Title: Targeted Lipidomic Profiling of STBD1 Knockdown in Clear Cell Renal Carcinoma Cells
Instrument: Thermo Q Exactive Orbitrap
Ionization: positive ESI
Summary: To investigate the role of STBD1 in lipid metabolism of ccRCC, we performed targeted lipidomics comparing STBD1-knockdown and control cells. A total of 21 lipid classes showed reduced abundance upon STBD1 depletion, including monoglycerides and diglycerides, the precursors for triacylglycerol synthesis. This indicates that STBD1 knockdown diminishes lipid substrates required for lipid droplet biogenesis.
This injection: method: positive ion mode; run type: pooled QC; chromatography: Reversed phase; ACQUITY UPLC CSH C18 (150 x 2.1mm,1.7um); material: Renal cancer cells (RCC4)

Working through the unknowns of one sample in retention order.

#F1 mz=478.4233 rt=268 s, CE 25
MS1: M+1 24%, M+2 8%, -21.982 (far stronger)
    pic 200.201 / 100 = C12H26NO+
    pic 478.423 / 90 = C28H57NNaO3+ precursor
    pic 97.483 / 11
    pic 227.369 / 4
    pic 116.788 / 4
Composition C28H57NNaO3+; not identified further. This ion alone may not settle the call.

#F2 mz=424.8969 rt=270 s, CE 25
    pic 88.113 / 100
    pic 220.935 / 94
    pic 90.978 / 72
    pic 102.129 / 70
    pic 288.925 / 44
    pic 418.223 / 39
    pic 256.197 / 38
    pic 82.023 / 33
Likely inorganic or metal-containing ion. The spectrum may be mixed.

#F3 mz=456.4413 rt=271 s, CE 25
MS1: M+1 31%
    pic 456.442 / 100 = C28H58NO3+ precursor
    pic 200.201 / 53 = C12H26NO+
    pic 283.263 / 39
    pic 218.211 / 2
    pic 88.076 / 2
    pic 102.092 / 2
Composition C28H58NO3+; not identified further. This scan alone may not settle the call.
Ranked candidates for C28H57NO3 [M+H]+: 6-(6-hydroxyhexylamino)hexyl 2-hexyldecanoate, CCCCCCCCC(CCCCCC)C(=O)OCCCCCCNCCCCCCO (0.05); CCCCCCC(C)(C(=O)OCCCCCCN(CC)CCCCO)C(C)CCCCC (0.04); 8-(4-hydroxybutylamino)octyl 2-hexyldecanoate, CCCCCCCCC(CCCCCC)C(=O)OCCCCCCCCNCCCCO (0.03); 7-(5-hydroxypentylamino)heptyl 2-hexyldecanoate, CCCCCCCCC(CCCCCC)C(=O)OCCCCCCCNCCCCCO (0.03); 6-[ethyl(4-hydroxybutyl)amino]hexyl 2-hexyldecanoate, CCCCCCCCC(CCCCCC)C(=O)OCCCCCCN(CC)CCCCO (0.03); none of these (0.82)

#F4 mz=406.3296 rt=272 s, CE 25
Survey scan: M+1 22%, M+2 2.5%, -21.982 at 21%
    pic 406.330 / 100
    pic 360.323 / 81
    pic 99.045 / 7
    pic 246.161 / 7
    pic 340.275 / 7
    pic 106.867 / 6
Best ion formula, uncertain: C23H45NNaO3+. This scan alone may not settle the call.

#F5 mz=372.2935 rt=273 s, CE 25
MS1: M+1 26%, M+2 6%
    pic 372.293 / 100 = C21H42NO2S+ precursor
    pic 268.299 / 35
    pic 326.289 / 19 = C20H40NS+ (loss of CH2O2)
    pic 95.086 / 15 = C7H11+
    pic 97.102 / 12 = C7H13+
    pic 87.027 / 10 = C4H7S+
    pic 109.102 / 8 = C8H13+
    pic 255.260 / 7
    pic 88.076 / 7 = C4H10NO+
    pic 123.117 / 7 = C9H15+
    pic 81.070 / 7 = C6H9+
    pic 103.943 / 6
Ion C21H42NO2S+, likely [M+H]+ of C21H41NO2S; structure open. Class: Carboxylic acids and derivatives.
Ranked candidates for C21H41NO2S [M+H]+: 2-(octadec-9-enylamino)-3-sulfanylpropanoic acid, CCCCCCCCC=CCCCCCCCCNC(CS)C(=O)O (0.48); none of these (0.52)

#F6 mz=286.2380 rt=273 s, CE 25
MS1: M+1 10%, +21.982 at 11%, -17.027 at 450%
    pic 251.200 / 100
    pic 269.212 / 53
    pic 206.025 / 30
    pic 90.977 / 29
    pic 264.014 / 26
Best ion formula, uncertain: C16H32NO3+.

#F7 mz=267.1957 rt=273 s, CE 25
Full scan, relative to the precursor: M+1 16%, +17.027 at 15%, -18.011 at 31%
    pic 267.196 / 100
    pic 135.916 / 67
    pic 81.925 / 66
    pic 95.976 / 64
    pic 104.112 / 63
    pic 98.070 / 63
Best ion formula, uncertain: C16H27O3+. This scan alone may not settle the call. Some main peaks are unassigned, so the spectrum may be mixed.

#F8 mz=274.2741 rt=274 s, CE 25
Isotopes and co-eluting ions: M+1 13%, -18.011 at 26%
    pic 274.274 / 100 = C16H36NO2+ precursor
    pic 106.087 / 2 = C4H12NO2+
    pic 115.096 / 2
Tentatively Lauryldiethanolamine, CCCCCCCCCCCCN(CCO)CCO or a related isomer (C16H35NO2, [M+H]+). This scan alone may not settle the call.
Ranked candidates: Lauryldiethanolamine, CCCCCCCCCCCCN(CCO)CCO as [M+H]+ (0.67); Palmitic acid, CCCCCCCCCCCCCCCC(=O)O as [M+NH4]+ (0.13); none of these (0.20)
